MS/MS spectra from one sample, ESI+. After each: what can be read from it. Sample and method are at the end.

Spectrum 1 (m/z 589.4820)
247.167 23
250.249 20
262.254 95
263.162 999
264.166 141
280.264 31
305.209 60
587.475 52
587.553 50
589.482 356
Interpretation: Ion formula probably C35H66NaO5+. The call may need more than this one scan. It comes off at 736 s.
Annotated peaks: m/z 263.162 C14H24NaO3+; m/z 305.209 C17H30NaO3+; m/z 589.482 precursor

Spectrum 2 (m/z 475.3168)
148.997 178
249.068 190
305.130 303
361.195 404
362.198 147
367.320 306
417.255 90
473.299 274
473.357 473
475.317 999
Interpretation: Ion formula probably C23H49NaO6P+. Another ion of the same compound would help confirm this. It comes off at 593 s.

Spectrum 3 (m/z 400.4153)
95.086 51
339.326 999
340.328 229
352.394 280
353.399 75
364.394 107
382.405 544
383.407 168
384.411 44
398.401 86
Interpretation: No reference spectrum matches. Ranked ion formulas (unconfirmed): C25H54NO2+ 0.86. Top candidate: [M+H]+ of C25H53NO2. Under C25H54NO2+: fragment formulas: 382.405 C25H52NO+, 364.394 C25H50N+, 352.394 C24H50N+, 95.086 C7H11+. Precursor loses H2O to 382.405, 2 H2O to 364.394. It comes off at 581 s.

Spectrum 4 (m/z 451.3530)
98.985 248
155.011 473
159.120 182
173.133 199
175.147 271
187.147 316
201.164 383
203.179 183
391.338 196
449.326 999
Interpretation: Ion formula probably C26H47N2O4+. It comes off at 565 s.

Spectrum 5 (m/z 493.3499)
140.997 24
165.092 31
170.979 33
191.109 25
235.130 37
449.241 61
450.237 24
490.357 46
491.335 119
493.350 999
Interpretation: Ion formula probably C27H50NaO6+. It comes off at 571 s.

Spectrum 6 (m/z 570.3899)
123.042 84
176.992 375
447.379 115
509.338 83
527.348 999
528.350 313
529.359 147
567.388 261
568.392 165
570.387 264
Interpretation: Probably LPE O-24:2, C29H58NO6P, as [M+Na]+. Another ion of the same compound would help confirm this. It comes off at 553 s.
Annotated peaks: m/z 123.042 C5H8NaO2+; m/z 176.992 C3H7NaO5P+; m/z 509.338 C27H51NaO5P+ loss of C2H7NO; m/z 527.348 C27H53NaO6P+ loss of C2H5N; m/z 570.387 precursor

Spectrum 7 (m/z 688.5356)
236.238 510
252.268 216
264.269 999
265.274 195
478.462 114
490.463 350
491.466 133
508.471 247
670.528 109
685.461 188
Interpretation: Tentatively the lipid HexCer 32:1;O3 (C38H73NO9, [M+H]+). It comes off at 585 s.
Annotated peaks: m/z 236.238 C16H30N+; m/z 252.268 C17H34N+; m/z 264.269 C18H34N+; m/z 478.462 C31H60NO2+; m/z 490.463 C32H60NO2+; m/z 670.528 C38H72NO8+ loss of H2O

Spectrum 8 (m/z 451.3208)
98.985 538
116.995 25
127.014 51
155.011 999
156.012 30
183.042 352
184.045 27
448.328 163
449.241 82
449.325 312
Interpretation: Probably LPA O-20:1, C23H47O6P, as [M+H]+. It comes off at 579 s.
Annotated peaks: m/z 98.985 H4O4P+; m/z 155.011 C3H8O5P+; m/z 183.042 C5H12O5P+

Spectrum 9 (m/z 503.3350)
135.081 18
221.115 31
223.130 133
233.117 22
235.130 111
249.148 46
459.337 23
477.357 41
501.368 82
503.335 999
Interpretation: Ion formula probably C28H48NaO6+. It comes off at 598 s.

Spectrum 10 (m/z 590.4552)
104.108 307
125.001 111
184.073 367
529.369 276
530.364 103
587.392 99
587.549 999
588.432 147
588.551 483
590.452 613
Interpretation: Ion formula probably C32H65NO6P+. It comes off at 564 s.

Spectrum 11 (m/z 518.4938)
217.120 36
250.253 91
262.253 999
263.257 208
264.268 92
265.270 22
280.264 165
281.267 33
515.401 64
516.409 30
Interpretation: Tentatively the lipid Cer 34:2;O2 (C34H65NO3, [M+H-H2O]+). Another ion of the same compound would help confirm this. It comes off at 656 s.
Annotated peaks: m/z 250.253 C17H32N+; m/z 262.253 C18H32N+; m/z 280.264 C18H34NO+

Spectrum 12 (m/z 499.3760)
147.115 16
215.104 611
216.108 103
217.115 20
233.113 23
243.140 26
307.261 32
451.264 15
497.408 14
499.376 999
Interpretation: Ion formula probably C30H52NaO4+. A better scan would help confirm this. It comes off at 640 s.
Annotated peaks: m/z 215.104 C12H16NaO2+; m/z 307.261 C18H36NaO2+; m/z 499.376 precursor

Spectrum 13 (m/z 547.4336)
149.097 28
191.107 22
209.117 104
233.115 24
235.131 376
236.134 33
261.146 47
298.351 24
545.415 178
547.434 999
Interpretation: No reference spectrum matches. No confident formula. Low-mass fragments fit 149.097 C10H13O+. It comes off at 660 s.

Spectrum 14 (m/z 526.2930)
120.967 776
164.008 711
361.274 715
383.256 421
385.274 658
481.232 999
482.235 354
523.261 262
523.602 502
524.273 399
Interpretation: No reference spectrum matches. No confident formula. Precursor loses C2H8NO4P to 385.274. It comes off at 789 s.

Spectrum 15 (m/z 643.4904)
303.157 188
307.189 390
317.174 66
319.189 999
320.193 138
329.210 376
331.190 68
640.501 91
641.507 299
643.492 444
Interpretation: Ion formula probably C38H68NaO6+. It comes off at 701 s.
Annotated peaks: m/z 303.157 C16H24NaO4+; m/z 307.189 C16H28NaO4+; m/z 317.174 C17H26NaO4+; m/z 319.189 C17H28NaO4+; m/z 329.210 C19H30NaO3+; m/z 331.190 C20H27O4+; m/z 643.492 precursor

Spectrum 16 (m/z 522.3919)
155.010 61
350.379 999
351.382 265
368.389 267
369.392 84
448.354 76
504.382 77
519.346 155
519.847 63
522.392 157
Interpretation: Tentatively the lipid LPE O-22:1 (C27H56NO6P, [M+H]+). It comes off at 544 s.
Annotated peaks: m/z 155.010 C3H8O5P+; m/z 350.379 C24H48N+; m/z 368.389 C24H50NO+; m/z 504.382 C27H55NO5P+ loss of H2O; m/z 522.392 precursor

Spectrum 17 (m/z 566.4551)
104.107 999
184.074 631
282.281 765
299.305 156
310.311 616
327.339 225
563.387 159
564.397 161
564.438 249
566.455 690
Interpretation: Probably LPC O-22:0, C30H64NO6P, as [M+H]+. It comes off at 562 s.
Annotated peaks: m/z 104.107 C5H14NO+; m/z 184.074 C5H15NO4P+; m/z 310.311 C20H40NO+; m/z 566.455 precursor

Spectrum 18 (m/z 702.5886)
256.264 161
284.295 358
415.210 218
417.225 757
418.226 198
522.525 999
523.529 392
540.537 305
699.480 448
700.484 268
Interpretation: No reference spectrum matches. No confident formula. Precursor loses C6H10O5 to 540.537, C6H12O6 to 522.525. It comes off at 641 s.

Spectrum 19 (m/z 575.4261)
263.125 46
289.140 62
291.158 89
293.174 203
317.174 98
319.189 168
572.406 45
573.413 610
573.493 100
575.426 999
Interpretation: Ion formula probably C33H60NaO6+. A better scan would help confirm this. It comes off at 623 s.

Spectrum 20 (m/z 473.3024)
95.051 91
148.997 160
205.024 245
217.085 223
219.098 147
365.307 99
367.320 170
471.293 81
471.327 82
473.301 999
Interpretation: Ion formula probably C23H47NaO6P+. Another ion of the same compound would help confirm this. It comes off at 580 s.

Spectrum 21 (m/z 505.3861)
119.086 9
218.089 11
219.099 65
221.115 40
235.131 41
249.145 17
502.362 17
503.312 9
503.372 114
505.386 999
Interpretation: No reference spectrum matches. No confident formula. Low-mass fragments fit 119.086 C9H11+. It comes off at 610 s.

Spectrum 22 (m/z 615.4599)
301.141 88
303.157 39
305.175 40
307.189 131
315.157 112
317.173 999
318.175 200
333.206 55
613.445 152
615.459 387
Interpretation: Ion formula probably C36H64NaO6+. It comes off at 658 s.
Annotated peaks: m/z 301.141 C16H22NaO4+; m/z 305.175 C18H25O4+; m/z 307.189 C16H28NaO4+; m/z 315.157 C17H24NaO4+; m/z 317.173 C17H26NaO4+; m/z 333.206 C20H29O4+; m/z 615.459 precursor
Structure candidates for C36H64O6 [M+Na]+, most likely first: CCCCCCCCCCCC=CCCC(O)C(O)CCC(O)C1CCC(CCCCCCCC2=CC(C)OC2=O)O1, p=0.18; CCCCCCCCCCC(O)C1CCC(C2CCC(C(O)CCCCCCCCCCCC3=CC(C)OC3=O)O2)O1, p=0.09; calamistrin E, CCCCCCCCCC=CCCC(O)C1CCC(C(O)CCCCCCCCCC(O)CCC2=CC(C)OC2=O)O1, p=0.08; CCCCCCCCCCC(O)C1CCC(C2CCC(C(O)CCCCCCCCC(O)CC3=CC(C)OC3=O)C2)O1, p=0.06; something else, p=0.59

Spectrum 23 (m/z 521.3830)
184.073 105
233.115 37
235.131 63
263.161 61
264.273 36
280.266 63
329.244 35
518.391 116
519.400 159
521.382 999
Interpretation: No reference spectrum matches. No confident formula. It comes off at 605 s.

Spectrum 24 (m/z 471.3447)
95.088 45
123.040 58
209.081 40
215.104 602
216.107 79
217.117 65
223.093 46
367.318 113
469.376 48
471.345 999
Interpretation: Ion formula probably C28H48NaO4+. It comes off at 611 s.

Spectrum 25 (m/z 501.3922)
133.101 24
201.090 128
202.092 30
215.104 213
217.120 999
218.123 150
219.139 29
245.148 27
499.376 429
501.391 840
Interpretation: Ion formula probably C30H54NaO4+. Another ion of the same compound would help confirm this. It comes off at 643 s.
Annotated peaks: m/z 201.090 C11H14NaO2+; m/z 215.104 C12H16NaO2+; m/z 217.120 C12H18NaO2+; m/z 501.391 precursor

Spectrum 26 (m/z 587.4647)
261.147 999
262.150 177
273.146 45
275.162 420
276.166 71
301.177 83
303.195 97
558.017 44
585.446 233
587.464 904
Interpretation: Ion formula probably C35H64NaO5+. It comes off at 671 s.
Annotated peaks: m/z 261.147 C14H22NaO3+; m/z 275.162 C15H24NaO3+; m/z 301.177 C17H26NaO3+; m/z 303.195 C19H27O3+; m/z 587.464 precursor
Structure candidates for C35H64O5 [M+Na]+, most likely first: CCCCCCCCCCCCCCCCC(O)C1CCC(C(O)CCCCCCCCC2=CC(C)OC2=O)O1, p=0.08; CCCCCCCCCCCCCCCCCCC(O)C1CCC(C(O)CCCCCCC2=CC(C)OC2=O)O1, p=0.07; CCCCCCCCCCCC(O)C1CCC(C(O)CCCCCCCCCCCCCC2=CC(C)OC2=O)O1, p=0.04; CCCCCCCCCCCCCC(O)C1CCC(C(O)CCCCCCCCCCCC2=CC(C)OC2=O)O1, p=0.04; something else, p=0.77

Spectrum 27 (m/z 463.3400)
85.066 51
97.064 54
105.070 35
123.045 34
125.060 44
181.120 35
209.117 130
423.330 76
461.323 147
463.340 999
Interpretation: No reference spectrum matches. No confident formula. Low-mass fragments fit 125.060 C7H9O2+, 105.070 C8H9+. It comes off at 571 s.

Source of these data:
Sample origin: Homo sapiens
MS platform: maXis
Preparation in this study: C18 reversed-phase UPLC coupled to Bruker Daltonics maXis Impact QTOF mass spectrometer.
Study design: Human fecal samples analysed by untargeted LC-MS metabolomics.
Sample metadata: method: C18 reversed-phase UPLC, Bruker maXis Impact QTOF; material: feces
Study: ONR - Human- QTOF
